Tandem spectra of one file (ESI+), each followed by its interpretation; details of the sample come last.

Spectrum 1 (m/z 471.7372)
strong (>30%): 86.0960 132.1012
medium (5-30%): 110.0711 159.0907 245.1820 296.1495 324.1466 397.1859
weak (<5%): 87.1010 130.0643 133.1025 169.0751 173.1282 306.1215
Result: Small ions: 159.0907 C10H11N2+, 132.1012 C6H14NO2+, 110.0711 C5H8N3+, 86.0960 C5H12N+. Often a marker: 86.0960 (leucine or isoleucine immonium); isomers are possible. Retention 3.5 min.

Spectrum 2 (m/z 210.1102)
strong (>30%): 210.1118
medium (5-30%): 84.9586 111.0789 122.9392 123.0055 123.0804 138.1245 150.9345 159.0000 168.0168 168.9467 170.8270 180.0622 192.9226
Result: Unknown. Retention 2.9 min.

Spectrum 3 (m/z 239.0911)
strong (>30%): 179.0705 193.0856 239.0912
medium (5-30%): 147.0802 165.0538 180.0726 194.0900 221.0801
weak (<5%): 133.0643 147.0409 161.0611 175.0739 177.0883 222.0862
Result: Ion C12H15O5+, likely [M+H]+ of C12H14O5; structure open. (p = 0.78). Retention 3.3 min.
Chance of each structure for C12H14O5 [M+H]+: 3-carboxy-4-methyl-5-propylene-2-furanpropanoic acid, CC=Cc1oc(CCC(=O)O)c(C(=O)O)c1C 32%; 3,4-dimethyl-5-carboxyethyl-2-furanacrylic acid, Cc1c(C=CC(=O)O)oc(CCC(=O)O)c1C 5%; none of these 63%
Peaks: 239.0912: precursor; 221.0801: C12H13O4+ (H2O lost); 193.0856: C11H13O3+ (CH2O2 lost); 179.0705: C10H11O3+ (C2H4O2 lost); 175.0739: C11H11O2+ (CH2O2 + H2O lost); 165.0538: C9H9O3+ (C3H6O2 lost); 147.0802: C10H11O+ (C2H4O4 lost); 133.0643: C9H9O+

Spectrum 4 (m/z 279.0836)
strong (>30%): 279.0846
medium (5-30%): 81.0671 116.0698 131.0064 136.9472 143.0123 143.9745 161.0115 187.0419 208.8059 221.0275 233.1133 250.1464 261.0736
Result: Ion formula probably C12H16NaO6+. A better scan would help confirm this. Retention 3.3 min.

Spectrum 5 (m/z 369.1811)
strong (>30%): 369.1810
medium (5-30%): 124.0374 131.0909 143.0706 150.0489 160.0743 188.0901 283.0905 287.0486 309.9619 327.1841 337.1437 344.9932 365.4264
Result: Ion formula probably C21H25N2O4+. Retention 3.4 min.

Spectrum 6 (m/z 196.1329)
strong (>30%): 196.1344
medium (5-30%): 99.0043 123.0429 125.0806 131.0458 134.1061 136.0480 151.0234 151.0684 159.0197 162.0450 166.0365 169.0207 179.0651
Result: No confident match or formula. Retention 3.3 min.

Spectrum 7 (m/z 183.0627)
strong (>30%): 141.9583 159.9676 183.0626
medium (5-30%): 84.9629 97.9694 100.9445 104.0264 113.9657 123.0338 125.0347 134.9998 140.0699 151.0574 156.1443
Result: Reads as inorganic or metal-containing ion. A better scan would help confirm this. (p = 0.78). Retention 3.2 min.

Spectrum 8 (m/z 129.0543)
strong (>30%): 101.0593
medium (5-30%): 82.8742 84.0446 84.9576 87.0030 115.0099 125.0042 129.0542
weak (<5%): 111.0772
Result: Ion C6H9O3+, likely [M+H]+ of C6H8O3; structure open. (p = 0.74). Retention 3.1 min.
Chance of each structure for C6H8O3 [M+H]+: 4,4-dimethyl-5-methylidenedioxolan-3-one, C=C1OOC(=O)C1(C)C 9%; Furaneol, CC1=C(O)C(=O)C(C)O1 3%; none of these 88%
Peaks: 129.0542: precursor; 101.0593: C5H9O2+ (CO lost)

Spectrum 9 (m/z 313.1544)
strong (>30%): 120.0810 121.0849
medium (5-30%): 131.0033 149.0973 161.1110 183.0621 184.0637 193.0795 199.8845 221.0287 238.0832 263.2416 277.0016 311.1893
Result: Tentatively Phe-Phe, NC(Cc1ccccc1)C(=O)NC(Cc1ccccc1)C(=O)O or a related isomer (C18H20N2O3, [M+H]+). Some main peaks are unassigned, so the spectrum may be mixed. Retention 3.2 min.

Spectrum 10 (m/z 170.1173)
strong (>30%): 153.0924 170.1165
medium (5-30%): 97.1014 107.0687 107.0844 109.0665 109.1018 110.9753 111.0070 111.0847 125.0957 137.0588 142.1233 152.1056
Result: The ion is C9H16NO2+. A better scan would help confirm this. Retention 2.9 min.

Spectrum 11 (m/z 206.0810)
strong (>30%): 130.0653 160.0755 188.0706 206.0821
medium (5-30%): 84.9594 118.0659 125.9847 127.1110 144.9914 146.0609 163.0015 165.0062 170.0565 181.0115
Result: Mass differences fit H2O to 188.0706, CH2O2 to 160.0755, C2H4O2 to 146.0609. Tentative formulas, best first: C11H12NO3+, score 0.96. If right, neutral C11H11NO3, [M+H]+. Assuming C11H12NO3+: peaks explained: 188.0706 C11H10NO2+, 160.0755 C10H10NO+, 130.0653 C9H8N+. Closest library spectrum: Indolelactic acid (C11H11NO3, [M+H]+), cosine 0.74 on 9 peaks; too weak to name it. Retention 3.1 min.

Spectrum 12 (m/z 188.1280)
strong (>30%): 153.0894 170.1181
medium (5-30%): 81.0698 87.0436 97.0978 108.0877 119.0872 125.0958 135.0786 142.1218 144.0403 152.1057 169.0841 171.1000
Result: Ion C9H18NO3+, likely [M+H]+ of C9H17NO3; structure open. Retention 2.9 min.

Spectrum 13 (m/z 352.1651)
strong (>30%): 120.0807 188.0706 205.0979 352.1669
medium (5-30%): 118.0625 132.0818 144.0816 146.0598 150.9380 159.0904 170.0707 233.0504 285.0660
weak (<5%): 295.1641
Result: Small ions: 170.0707 C10H8N3+, 120.0807 C8H10N+. Often a marker: 120.0807 (phenylalanine immonium); isomers are possible. Retention 3.2 min.

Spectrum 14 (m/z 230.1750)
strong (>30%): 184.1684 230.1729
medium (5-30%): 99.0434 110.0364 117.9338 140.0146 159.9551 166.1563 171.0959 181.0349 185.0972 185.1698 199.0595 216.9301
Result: Mass differences fit CH2O2 to 184.1684. Small ions: 99.0434 C5H7O2+. Tentative formulas, best first: C12H24NO3+, score 0.23. Retention 3.1 min.

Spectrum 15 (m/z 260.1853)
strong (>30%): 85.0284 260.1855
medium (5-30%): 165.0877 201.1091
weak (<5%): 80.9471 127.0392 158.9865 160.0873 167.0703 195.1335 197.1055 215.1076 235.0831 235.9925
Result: Ion formula probably C13H26NO4+. Retention 3.1 min.

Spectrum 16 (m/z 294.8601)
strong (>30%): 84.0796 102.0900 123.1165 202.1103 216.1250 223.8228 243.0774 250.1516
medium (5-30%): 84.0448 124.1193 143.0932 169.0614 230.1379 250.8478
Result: No annotation. Retention 3.1 min.

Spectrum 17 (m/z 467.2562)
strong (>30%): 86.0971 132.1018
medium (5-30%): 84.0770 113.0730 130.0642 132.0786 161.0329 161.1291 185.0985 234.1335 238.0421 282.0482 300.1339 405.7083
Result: Ion formula probably C25H32FN6O2+. A better scan would help confirm this. (p = 0.76). Retention 3.4 min.
Peaks: 238.0421: C15H7FO2+•; 234.1335: C11H16N5O+; 132.1018: C6H14NO2+; 130.0642: C9H8N+; 86.0971: C5H12N+

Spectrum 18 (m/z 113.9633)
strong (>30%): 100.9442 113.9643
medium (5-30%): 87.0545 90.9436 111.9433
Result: Reads as inorganic or metal-containing ion. (p = 0.65). Retention 3.3 min.

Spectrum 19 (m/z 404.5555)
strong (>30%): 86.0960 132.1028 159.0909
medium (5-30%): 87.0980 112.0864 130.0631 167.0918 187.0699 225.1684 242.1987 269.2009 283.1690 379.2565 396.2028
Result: Small ions: 159.0909 C10H11N2+, 112.0864 C5H10N3+, 86.0960 C5H12N+. Often a marker: 159.0909 (tryptophan immonium), 86.0960 (leucine or isoleucine immonium); isomers are possible. Retention 3.6 min.

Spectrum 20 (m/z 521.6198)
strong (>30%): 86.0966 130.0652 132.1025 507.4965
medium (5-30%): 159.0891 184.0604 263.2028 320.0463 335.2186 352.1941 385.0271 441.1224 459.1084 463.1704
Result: Small ions: 130.0652 C9H8N+, 86.0966 C5H12N+. Often a marker: 130.0652 (indole methylene), 86.0966 (leucine or isoleucine immonium); isomers are possible. Retention 3.4 min.

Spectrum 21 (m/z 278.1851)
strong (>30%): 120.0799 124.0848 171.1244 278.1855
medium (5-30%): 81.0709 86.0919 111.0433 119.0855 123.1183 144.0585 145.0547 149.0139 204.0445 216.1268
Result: Small ions: 120.0799 C8H10N+, 119.0855 C9H11+. Often a marker: 120.0799 (phenylalanine immonium); isomers are possible. Retention 2.9 min.

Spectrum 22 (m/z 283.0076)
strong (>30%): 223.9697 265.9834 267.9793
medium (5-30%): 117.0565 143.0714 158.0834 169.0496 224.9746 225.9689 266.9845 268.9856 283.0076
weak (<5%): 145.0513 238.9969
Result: Ion formula probably C11H12BrN2O2+. A better scan would help confirm this. Retention 3.0 min.

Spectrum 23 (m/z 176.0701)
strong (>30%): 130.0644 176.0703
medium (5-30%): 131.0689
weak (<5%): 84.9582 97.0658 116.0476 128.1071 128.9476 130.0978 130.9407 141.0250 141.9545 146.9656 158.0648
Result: Ion C10H10NO2+, likely [M+H]+ of C10H9NO2; structure open. A better scan would help confirm this. (p = 0.88). Retention 3.5 min.
Peaks: 176.0703: precursor; 130.0644: C9H8N+ (CH2O2 lost)

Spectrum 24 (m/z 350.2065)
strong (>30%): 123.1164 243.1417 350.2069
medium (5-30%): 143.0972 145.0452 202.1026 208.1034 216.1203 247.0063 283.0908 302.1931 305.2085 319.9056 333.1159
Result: Ion formula probably C18H28N3O4+. A better scan would help confirm this. Some main peaks are unassigned, so the spectrum may be mixed. Retention 3.1 min.

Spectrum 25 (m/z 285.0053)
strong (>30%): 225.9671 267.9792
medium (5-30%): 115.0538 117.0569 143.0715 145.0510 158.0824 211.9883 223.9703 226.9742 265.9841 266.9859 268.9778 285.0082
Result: Mass differences fit NH3 to 267.9792. Small ions: 115.0538 C9H7+. Retention 3.0 min.

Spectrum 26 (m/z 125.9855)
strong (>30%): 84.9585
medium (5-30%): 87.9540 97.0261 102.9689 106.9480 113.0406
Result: Reads as inorganic or metal-containing ion. (p = 0.80). Retention 3.1 min.

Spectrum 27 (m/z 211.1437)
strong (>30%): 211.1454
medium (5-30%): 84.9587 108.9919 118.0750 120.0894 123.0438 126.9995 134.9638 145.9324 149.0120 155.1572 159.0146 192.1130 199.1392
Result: Small ions: 123.0438 C7H7O2+. Retention 2.9 min.

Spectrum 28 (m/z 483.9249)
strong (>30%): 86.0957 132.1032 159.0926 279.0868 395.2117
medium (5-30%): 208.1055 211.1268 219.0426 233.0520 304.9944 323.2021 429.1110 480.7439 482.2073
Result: Small ions: 86.0957 C5H12N+. Often a marker: 86.0957 (leucine or isoleucine immonium); isomers are possible. Retention 3.3 min.

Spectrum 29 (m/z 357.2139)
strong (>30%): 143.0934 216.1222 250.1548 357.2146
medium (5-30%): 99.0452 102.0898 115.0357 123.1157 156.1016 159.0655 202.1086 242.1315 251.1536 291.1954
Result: Small ions: 156.1016 C8H14NO2+. Retention 3.5 min.

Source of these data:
Sample origin: Homo sapiens
Mass spectrometer: maXis 4G
Study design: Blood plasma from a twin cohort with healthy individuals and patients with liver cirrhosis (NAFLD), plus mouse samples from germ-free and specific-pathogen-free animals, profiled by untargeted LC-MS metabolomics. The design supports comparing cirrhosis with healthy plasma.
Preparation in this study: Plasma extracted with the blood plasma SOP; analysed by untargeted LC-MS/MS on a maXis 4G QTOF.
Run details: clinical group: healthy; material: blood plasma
Dataset: Nobel twin study blood plasma
